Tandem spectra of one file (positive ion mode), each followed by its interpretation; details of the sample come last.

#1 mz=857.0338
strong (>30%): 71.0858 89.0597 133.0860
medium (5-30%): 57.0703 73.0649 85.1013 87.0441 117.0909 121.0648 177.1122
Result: Low-mass fragments fit 133.0860 C6H13O3+, 121.0648 C8H9O+, 117.0909 C6H13O2+, 89.0597 C4H9O2+, 87.0441 C4H7O2+, 85.1013 C6H13+, 73.0649 C4H9O+, 71.0858 C5H11+, 57.0703 C4H9+. Possible markers: 133.0860 (polyethylene glycol unit), 89.0597 (polyethylene glycol unit). RT = 394 s

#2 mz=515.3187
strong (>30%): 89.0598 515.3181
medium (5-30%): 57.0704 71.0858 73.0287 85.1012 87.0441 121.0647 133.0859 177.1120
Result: Low-mass fragments fit 133.0859 C6H13O3+, 121.0647 C8H9O+, 89.0598 C4H9O2+, 87.0441 C4H7O2+, 85.1012 C6H13+, 73.0287 C3H5O2+, 71.0858 C5H11+, 57.0704 C4H9+. Possible markers: 133.0859 (polyethylene glycol unit), 89.0598 (polyethylene glycol unit). RT = 405 s

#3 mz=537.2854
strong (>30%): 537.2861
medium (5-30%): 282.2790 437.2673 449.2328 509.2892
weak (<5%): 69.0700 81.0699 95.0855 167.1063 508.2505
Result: Ion formula probably C33H37N4O3+. This scan alone may not settle the call. RT = 505 s

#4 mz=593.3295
strong (>30%): 537.2659 [C26H42NaO10+ (C4H8 lost)] 593.3262 [C30H50NaO10+ (precursor)]
medium (5-30%): 113.0596 [C6H9O2+] 114.9199 151.0766 152.8936 391.2150 481.2027 [C22H34NaO10+]
weak (<5%): 65.0538
Result: Ion C30H50NaO10+, likely [M+Na]+ of C30H50O10; structure open. This scan alone may not settle the call. RT = 513 s

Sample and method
Source given for the study: environmental samples
Instrument: Q Exactive
Preparation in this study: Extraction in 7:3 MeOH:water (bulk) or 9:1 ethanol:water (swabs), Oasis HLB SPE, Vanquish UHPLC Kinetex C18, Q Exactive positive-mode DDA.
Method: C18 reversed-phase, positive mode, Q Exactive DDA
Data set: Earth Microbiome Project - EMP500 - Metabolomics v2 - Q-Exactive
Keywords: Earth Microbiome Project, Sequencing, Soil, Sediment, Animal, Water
